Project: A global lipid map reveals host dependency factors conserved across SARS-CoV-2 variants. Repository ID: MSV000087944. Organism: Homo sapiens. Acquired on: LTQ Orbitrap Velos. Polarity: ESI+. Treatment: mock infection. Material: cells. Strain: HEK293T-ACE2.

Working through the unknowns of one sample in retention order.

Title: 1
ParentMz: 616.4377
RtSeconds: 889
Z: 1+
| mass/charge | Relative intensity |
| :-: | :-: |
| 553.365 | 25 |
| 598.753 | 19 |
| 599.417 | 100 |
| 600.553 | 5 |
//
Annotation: Composition C40H58NO4+; not identified further. This scan alone may not settle the call.

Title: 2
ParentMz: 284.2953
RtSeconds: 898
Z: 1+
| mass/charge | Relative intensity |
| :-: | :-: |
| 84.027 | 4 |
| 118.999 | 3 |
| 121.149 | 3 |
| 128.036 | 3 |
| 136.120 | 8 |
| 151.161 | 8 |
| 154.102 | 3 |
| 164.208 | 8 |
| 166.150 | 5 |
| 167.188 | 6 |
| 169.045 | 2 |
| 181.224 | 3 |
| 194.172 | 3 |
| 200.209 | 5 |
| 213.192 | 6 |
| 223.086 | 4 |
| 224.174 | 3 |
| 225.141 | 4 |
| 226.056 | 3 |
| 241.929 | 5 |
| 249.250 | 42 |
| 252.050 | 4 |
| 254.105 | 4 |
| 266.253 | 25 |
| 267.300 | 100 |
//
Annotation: Ion formula probably C18H38NO+. Much of the strong signal is not assigned to this ion.

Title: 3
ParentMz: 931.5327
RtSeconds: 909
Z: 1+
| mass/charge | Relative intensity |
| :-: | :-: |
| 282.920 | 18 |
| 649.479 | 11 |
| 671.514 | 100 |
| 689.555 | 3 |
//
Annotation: Likely formula C49H81O13P ([M+Na]+, ion C49H81NaO13P+). Class: Glycerophospholipids. This scan alone may not settle the call. (p = 0.92).
Peaks:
649.479 C33H71NaO8P+
671.514 C40H73NaO4P+

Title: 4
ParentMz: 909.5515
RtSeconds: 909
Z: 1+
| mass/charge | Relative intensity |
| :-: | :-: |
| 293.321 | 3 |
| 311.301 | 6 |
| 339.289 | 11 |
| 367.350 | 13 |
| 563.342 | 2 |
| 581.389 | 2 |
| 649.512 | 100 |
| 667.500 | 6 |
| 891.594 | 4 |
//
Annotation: Probably PI 40:7, C49H81O13P, as [M+H]+. (p = 0.76)

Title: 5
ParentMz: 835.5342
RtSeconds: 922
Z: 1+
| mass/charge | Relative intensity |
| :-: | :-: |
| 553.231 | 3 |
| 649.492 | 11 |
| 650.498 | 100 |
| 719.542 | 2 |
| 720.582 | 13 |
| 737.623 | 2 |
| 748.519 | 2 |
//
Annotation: A weak lead: PI 34:2, C43H79O13P, [M+H]+. This scan alone may not settle the call. (p = 0.69).
Peaks:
649.492 C35H69O10+

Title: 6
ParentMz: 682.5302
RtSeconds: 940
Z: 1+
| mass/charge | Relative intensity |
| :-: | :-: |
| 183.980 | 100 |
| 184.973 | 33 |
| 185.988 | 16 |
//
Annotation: Reads as inorganic or metal-containing ion. (p = 0.65)

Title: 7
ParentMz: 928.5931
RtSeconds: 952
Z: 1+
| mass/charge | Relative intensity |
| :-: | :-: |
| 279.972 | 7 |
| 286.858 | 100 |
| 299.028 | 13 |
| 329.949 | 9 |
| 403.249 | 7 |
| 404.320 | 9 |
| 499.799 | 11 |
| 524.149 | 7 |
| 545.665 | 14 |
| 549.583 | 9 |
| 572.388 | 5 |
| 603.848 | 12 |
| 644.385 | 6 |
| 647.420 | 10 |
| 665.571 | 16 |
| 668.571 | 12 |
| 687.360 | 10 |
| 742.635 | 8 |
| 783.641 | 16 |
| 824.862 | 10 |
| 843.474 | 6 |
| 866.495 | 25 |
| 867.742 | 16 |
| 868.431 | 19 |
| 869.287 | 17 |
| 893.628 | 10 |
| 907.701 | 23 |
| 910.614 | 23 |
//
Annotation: Ion formula probably C49H87NO13P+. Much of the strong signal is not assigned to this ion.

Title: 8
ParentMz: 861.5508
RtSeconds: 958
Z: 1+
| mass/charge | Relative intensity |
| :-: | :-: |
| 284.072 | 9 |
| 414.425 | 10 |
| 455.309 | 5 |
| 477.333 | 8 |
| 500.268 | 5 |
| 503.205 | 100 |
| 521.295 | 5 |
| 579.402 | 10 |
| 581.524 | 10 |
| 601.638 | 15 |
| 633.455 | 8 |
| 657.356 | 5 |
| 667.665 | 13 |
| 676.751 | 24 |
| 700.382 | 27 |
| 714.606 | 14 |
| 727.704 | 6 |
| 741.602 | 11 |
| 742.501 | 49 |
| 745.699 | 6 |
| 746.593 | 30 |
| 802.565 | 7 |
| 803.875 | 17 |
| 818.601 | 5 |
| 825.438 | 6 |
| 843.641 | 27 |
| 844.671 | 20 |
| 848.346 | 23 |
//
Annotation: Ion formula probably C45H82O13P+. This ion alone may not settle the call.

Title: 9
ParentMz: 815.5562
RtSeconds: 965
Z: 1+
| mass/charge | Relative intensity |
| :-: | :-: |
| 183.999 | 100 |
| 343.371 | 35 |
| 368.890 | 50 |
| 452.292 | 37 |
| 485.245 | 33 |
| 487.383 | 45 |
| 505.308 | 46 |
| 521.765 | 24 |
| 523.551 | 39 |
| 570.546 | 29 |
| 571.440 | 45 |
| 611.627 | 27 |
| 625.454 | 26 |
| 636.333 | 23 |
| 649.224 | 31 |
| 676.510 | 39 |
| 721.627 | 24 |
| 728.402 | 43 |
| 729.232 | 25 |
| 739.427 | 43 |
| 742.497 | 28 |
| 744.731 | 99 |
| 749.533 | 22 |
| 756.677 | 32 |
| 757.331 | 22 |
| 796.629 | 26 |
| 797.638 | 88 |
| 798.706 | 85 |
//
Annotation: Ion formula probably C43H80N2O10P+.

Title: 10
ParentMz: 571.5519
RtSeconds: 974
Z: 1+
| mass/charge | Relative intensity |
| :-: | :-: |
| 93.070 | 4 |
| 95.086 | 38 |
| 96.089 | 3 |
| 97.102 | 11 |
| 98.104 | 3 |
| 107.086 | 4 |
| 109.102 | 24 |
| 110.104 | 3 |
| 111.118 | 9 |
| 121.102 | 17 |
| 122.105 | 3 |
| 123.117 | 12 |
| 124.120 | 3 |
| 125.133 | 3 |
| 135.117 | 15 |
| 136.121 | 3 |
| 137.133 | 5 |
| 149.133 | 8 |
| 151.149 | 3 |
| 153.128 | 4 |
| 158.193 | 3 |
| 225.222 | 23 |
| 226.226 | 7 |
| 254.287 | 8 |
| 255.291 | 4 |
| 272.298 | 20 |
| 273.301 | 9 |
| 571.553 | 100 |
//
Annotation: By mass alone: 153.128 C10H17O+, 151.149 C11H19+, 149.133 C11H17+, 137.133 C10H17+, 135.117 C10H15+, 125.133 C9H17+, 123.117 C9H15+, 121.102 C9H13+, 111.118 C8H15+, 109.102 C8H13+, 107.086 C8H11+, 97.102 C7H13+, 95.086 C7H11+, 93.070 C7H9+. No confident formula. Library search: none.

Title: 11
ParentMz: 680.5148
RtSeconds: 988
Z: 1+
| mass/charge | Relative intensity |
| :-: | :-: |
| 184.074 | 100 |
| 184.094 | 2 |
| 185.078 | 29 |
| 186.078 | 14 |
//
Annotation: Ion formula probably C36H73NO8P+. What was isolated is the M+2 isotope of that ion. (p = 0.59)

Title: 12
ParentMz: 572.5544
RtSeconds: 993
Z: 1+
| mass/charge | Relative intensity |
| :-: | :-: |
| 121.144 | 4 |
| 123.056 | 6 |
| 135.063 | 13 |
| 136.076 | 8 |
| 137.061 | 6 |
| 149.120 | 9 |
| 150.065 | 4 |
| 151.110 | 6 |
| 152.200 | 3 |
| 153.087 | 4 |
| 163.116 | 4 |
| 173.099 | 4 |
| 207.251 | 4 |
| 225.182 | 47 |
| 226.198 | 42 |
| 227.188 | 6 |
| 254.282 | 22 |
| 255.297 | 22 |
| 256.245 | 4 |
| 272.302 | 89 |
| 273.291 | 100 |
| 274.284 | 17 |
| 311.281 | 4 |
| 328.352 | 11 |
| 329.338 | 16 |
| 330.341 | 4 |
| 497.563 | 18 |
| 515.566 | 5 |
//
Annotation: By mass alone: 136.076 C8H10NO+, 123.056 C6H7N2O+. No confident formula. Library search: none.

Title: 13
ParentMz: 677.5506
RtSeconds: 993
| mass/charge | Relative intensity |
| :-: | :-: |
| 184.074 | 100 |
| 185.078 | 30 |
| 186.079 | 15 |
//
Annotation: Reads as inorganic or metal-containing ion. This scan alone may not settle the call. (p = 0.58)

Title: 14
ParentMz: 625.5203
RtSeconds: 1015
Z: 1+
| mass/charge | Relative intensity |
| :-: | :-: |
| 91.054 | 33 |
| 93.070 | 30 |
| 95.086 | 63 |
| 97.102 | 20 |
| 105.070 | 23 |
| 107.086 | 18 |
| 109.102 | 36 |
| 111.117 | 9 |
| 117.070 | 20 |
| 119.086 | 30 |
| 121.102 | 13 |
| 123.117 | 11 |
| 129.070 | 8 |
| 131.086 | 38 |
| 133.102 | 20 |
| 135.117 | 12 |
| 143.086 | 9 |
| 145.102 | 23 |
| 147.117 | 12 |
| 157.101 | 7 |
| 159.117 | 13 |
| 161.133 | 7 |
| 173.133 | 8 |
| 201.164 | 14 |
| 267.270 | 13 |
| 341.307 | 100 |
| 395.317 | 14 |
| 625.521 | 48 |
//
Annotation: Ion formula probably C41H69O4+.
Peaks:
91.054 C7H7+
93.070 C7H9+
95.086 C7H11+
97.102 C7H13+
105.070 C8H9+
107.086 C8H11+
109.102 C8H13+
111.117 C8H15+
117.070 C9H9+
119.086 C9H11+
121.102 C9H13+
123.117 C9H15+
129.070 C10H9+
131.086 C10H11+
133.102 C10H13+
135.117 C10H15+
143.086 C11H11+
145.102 C11H13+
147.117 C11H15+
157.101 C12H13+
159.117 C12H15+
161.133 C12H17+
173.133 C13H17+
201.164 C15H21+
267.270 C18H35O+
341.307 C21H41O3+
395.317 C24H43O4+
625.521 C41H69O4+ (precursor)

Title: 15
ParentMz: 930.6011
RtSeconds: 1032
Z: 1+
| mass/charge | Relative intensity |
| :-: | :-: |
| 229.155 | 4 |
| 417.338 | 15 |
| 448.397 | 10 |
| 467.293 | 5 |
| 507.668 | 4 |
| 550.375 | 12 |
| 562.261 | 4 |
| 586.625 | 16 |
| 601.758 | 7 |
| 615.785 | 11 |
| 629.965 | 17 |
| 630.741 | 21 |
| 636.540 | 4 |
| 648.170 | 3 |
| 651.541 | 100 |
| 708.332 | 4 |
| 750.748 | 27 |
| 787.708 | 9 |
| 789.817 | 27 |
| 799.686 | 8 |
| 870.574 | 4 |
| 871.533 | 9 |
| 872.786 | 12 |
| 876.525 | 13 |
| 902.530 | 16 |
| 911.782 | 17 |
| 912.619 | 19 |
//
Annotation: Ion formula probably C49H87NO13P+. What was isolated is the M+2 isotope of that ion.

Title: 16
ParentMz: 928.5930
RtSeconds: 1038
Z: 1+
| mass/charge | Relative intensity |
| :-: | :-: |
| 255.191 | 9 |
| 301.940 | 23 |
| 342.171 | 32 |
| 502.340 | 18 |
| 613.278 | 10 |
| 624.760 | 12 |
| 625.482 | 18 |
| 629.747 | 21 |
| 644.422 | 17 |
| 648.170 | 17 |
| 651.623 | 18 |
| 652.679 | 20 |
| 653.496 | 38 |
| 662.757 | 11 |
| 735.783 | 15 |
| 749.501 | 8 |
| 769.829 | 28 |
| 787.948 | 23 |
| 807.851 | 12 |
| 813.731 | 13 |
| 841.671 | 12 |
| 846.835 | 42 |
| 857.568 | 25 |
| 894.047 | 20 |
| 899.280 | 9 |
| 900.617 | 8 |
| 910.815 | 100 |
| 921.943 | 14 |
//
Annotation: Ion formula probably C49H87NO13P+. Much of the strong signal is not assigned to this ion.

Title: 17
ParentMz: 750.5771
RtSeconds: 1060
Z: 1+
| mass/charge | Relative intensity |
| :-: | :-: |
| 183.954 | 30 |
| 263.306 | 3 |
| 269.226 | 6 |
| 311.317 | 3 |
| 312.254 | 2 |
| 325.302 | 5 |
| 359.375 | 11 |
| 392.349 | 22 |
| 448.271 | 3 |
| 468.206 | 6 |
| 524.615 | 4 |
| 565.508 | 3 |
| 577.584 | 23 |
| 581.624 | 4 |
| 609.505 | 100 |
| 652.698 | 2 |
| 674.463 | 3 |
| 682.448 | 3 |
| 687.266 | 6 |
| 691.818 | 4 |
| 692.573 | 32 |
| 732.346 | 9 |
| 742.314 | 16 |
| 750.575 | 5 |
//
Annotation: Formula candidates: C42H82NNaO6P+ (score 0.09, explains 52%). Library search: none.

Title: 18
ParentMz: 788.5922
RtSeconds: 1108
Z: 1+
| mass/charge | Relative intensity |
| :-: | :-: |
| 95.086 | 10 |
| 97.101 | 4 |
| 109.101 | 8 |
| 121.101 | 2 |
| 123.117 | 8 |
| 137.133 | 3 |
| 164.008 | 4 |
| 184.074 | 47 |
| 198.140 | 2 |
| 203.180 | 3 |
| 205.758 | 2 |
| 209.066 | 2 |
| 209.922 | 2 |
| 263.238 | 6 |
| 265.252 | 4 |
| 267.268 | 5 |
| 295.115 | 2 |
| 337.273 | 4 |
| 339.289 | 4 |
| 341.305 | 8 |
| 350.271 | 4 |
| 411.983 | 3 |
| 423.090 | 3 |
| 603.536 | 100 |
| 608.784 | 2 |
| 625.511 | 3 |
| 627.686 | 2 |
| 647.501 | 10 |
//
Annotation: By mass alone: 123.117 C9H15+, 95.086 C7H11+. No confident formula. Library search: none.

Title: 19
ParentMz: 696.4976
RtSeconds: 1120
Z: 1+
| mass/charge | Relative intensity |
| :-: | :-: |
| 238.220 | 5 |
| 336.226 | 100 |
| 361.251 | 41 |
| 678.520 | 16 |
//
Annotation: Composition C39H71NO7P+; not identified further. This scan alone may not settle the call. Much of the strong signal is not assigned to this ion.
